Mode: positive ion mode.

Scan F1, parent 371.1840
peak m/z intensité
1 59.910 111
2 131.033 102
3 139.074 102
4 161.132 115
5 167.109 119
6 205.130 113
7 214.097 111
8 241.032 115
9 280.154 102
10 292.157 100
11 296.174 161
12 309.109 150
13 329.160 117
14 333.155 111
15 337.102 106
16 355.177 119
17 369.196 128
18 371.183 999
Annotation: Tentative composition C20H28NaO5+. A better scan would help confirm this. Eluted at 3.2 min.

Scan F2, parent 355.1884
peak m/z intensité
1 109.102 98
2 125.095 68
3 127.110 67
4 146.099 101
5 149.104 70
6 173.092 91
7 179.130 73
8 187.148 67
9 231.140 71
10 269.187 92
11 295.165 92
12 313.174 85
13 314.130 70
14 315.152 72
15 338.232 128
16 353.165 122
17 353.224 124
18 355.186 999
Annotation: Tentative composition C20H28NaO4+. Eluted at 3.4 min.

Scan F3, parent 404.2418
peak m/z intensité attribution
1 123.041 36 C5H8NaO2+
2 146.056 31 C7H9NNaO+
3 166.083 79 C7H13NNaO2+
4 197.204 30
5 217.081 30 C11H14NaO3+ loss of C10H21NO2
6 221.105 29
7 228.118 30 C9H19NNaO4+ loss of C12H16O
8 234.124 31
9 239.088 54 C10H16NaO5+ loss of C11H19N
10 250.102 43 C11H17NNaO4+ loss of C10H18O
11 285.083 33
12 290.139 29 C14H21NNaO4+ loss of C7H14O
13 292.115 103 C13H19NNaO5+ loss of C8H16
14 307.115 30
15 351.246 30
16 398.717 38
17 402.214 31
18 404.240 999 C21H35NNaO5+ precursor
Annotation: Tentative composition C21H35NNaO5+. This ion alone may not settle the call. Eluted at 4.4 min.

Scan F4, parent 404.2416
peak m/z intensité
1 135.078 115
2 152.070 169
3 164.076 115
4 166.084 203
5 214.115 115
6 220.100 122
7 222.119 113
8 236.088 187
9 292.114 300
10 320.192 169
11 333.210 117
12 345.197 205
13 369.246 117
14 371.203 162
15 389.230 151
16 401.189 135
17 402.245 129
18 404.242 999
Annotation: Tentative composition C21H35NNaO5+. This ion alone may not settle the call. Eluted at 4.5 min.

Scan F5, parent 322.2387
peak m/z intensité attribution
1 114.053 38
2 121.067 14 C8H9O+
3 141.003 14
4 142.087 229 C7H12NO2+ loss of C12H20O
5 143.088 33
6 144.101 64 C7H14NO2+ loss of C12H18O
7 145.100 15 C11H13+ loss of C8H19NO3
8 151.149 36 C11H19+ loss of C8H13NO3
9 160.139 14
10 167.083 15
11 179.140 85
12 207.139 20 C13H19O2+ loss of C6H13NO
13 248.197 38
14 249.199 16
15 266.218 14
16 268.143 14
17 304.224 13 C19H30NO2+ loss of H2O
18 322.238 999 C19H32NO3+ precursor
Annotation: Tentative composition C19H32NO3+. Eluted at 4.9 min.

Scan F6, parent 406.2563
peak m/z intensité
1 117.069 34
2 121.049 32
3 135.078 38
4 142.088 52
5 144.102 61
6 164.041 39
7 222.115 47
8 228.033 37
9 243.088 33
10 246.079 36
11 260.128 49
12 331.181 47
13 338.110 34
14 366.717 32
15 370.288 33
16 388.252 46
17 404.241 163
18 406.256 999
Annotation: Tentative composition C21H37NNaO5+. This ion alone may not settle the call. Eluted at 5.1 min.

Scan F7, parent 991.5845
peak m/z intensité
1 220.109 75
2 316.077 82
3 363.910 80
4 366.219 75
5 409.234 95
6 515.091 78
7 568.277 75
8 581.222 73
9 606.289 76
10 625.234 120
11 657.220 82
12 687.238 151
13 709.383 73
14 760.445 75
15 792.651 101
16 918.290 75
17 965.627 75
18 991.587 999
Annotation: C50H80N8NaO11+; most likely C50H80N8O11 as [M+Na]+. No structure assigned. This ion alone may not settle the call. Eluted at 5.8 min.

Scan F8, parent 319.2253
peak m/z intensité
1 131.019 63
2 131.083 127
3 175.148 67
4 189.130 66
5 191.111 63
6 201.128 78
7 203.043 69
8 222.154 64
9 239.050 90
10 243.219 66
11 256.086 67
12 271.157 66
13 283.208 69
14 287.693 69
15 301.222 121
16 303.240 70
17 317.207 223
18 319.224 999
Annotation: Tentative composition C20H31O3+. A better scan would help confirm this. Eluted at 6.6 min.

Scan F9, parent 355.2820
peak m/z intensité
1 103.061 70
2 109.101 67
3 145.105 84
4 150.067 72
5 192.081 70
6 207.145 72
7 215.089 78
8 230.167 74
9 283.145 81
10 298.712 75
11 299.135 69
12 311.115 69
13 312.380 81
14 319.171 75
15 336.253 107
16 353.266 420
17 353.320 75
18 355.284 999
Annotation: Tentative composition C21H39O4+. A better scan would help confirm this. Eluted at 6.7 min.

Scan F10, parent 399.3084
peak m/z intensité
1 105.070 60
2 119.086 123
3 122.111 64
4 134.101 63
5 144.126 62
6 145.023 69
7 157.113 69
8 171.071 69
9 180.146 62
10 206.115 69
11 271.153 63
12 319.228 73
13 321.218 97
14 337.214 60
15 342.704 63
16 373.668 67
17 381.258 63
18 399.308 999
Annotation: Composition C21H44NaO5+; not identified further. This ion alone may not settle the call. Eluted at 6.9 min.

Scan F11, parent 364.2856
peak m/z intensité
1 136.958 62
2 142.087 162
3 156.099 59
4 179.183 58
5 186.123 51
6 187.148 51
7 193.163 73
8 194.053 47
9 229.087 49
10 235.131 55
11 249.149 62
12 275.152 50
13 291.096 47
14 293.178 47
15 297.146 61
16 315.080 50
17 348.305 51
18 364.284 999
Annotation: Tentative composition C22H38NO3+. Eluted at 7.2 min.

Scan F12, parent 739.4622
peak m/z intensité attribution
1 138.107 47
2 220.101 67
3 221.102 88
4 243.005 47
5 288.158 68
6 332.074 52
7 355.283 999
8 355.399 52
9 356.287 382
10 357.290 60
11 403.120 48
12 422.177 55 C21H28NO8+
13 612.361 400
14 613.360 111
15 614.362 73
16 617.386 49
17 625.393 69
18 739.460 982 C41H63N4O8+ precursor
Annotation: Tentative composition C41H63N4O8+. A better scan would help confirm this. Eluted at 7.3 min.
Chance of each structure for C41H62N4O8 [M+H]+: Tiahuramide B, C=CCCCC1OC(=O)C(C(C)CC)N(C)C(=O)C2CCCN2C(=O)C(Cc2ccccc2)OC(=O)C(C(C)C)N(C)C(=O)C(C(C)C)NC(=O)C1C, p=14%; Antanapeptin B, C=CCCCC1OC(=O)C(C(C)CC)N(C)C(=O)C2CCCN2C(=O)C(C(C)C)OC(=O)C(Cc2ccccc2)N(C)C(=O)C(C(C)C)NC(=O)C1C, p=5%; something else, p=81%

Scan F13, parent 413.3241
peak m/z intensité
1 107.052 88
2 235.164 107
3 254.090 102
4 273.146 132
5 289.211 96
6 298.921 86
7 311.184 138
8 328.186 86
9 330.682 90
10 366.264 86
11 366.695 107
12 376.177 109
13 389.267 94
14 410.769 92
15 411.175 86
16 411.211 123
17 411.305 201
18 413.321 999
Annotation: Tentative composition C22H46NaO5+. This ion alone may not settle the call. Eluted at 7.3 min.

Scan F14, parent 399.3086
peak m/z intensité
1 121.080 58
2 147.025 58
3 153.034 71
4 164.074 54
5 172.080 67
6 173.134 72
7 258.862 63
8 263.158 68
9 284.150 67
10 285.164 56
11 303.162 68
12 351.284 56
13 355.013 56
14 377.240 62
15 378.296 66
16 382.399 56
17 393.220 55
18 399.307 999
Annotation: Tentative composition C21H44NaO5+. This ion alone may not settle the call. Eluted at 7.6 min.

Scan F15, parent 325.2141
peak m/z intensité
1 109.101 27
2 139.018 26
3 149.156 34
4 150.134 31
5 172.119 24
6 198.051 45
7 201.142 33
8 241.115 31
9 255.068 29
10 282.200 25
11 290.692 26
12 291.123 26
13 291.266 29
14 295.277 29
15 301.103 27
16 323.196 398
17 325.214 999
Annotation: Composition C20H30NaO2+; not identified further. This ion alone may not settle the call. Eluted at 7.8 min.

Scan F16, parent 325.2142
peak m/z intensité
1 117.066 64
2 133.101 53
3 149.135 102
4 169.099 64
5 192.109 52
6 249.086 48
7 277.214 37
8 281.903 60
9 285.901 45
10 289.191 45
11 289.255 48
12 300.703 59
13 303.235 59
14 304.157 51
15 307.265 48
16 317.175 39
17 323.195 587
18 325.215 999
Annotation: Composition C20H30NaO2+; not identified further. This ion alone may not settle the call. Eluted at 7.8 min.

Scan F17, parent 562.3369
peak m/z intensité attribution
1 143.058 22
2 176.070 27
3 226.954 20
4 241.104 58
5 293.216 31
6 295.108 19
7 336.142 20
8 338.158 195
9 339.162 35
10 340.168 20
11 344.219 27
12 350.272 19 C21H36NO3+
13 430.904 27
14 540.332 19
15 559.368 29
16 559.420 91
17 560.417 51
18 562.335 999 C29H49NNaO8+ precursor
Annotation: Tentative composition C29H49NNaO8+. Eluted at 8.8 min.
Chance of each structure for C29H49NO8 [M+Na]+: Methyl tumonoate B, CCCCCCCC=C(C)C(O)C(C)C(=O)N1CCCC1C(=O)OC(C(=O)OC(C)C(=O)OC)C(C)CC, p=38%; something else, p=62%

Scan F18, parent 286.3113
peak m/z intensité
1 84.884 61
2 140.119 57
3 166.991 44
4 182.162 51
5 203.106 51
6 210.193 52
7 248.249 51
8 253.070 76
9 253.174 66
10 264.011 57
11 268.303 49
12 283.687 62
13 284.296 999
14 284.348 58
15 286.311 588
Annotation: Tentative composition C18H40NO+. A better scan would help confirm this. Eluted at 9.1 min.

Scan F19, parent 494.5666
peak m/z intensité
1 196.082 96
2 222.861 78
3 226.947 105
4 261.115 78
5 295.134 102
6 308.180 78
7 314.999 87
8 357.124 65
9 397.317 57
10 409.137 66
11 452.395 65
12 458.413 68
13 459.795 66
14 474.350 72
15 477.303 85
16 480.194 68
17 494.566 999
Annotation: Tentative composition C34H72N+. A better scan would help confirm this. Eluted at 9.2 min.

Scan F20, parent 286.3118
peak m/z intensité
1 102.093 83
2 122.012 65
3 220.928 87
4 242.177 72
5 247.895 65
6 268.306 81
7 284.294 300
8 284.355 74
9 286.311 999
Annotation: Composition C18H40NO+; not identified further. A better scan would help confirm this. Eluted at 9.3 min.

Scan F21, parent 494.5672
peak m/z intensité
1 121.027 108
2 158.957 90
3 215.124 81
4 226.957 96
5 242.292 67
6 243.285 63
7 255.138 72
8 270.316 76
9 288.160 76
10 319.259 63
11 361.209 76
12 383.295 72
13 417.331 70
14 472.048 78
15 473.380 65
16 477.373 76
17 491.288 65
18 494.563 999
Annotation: Tentative composition C34H72N+. A better scan would help confirm this. Eluted at 9.3 min.

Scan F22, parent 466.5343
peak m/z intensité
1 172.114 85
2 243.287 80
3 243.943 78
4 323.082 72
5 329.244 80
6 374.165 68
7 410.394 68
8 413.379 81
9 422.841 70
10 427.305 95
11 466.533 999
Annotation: Tentative composition C32H68N+. A better scan would help confirm this. Eluted at 10.0 min.

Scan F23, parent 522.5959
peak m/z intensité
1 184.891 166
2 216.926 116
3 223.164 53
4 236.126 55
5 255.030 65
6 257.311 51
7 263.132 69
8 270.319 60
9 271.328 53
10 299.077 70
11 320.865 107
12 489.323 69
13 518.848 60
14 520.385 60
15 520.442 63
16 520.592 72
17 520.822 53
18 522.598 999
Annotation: Tentative composition C36H76N+. A better scan would help confirm this. Eluted at 10.4 min.

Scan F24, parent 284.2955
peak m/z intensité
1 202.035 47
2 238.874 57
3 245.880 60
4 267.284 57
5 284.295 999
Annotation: Tentative composition C18H38NO+. A better scan would help confirm this. Eluted at 10.6 min.

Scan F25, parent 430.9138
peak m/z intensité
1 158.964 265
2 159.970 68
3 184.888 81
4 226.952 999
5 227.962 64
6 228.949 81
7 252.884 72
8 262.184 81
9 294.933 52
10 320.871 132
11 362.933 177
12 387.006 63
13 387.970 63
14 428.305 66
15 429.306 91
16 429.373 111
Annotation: Reads as inorganic or metal-containing ion. Eluted at 10.7 min.

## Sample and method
Organism or sample type: Cyanobacteria
MS platform: maXis
Preparation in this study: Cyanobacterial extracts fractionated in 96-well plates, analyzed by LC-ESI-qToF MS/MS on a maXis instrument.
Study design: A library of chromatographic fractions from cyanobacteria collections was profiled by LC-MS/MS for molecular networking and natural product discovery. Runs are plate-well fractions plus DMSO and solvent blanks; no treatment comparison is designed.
Method: LC-ESI-qToF MS/MS, maXis
Data set: Cyanobacteria
MassIVE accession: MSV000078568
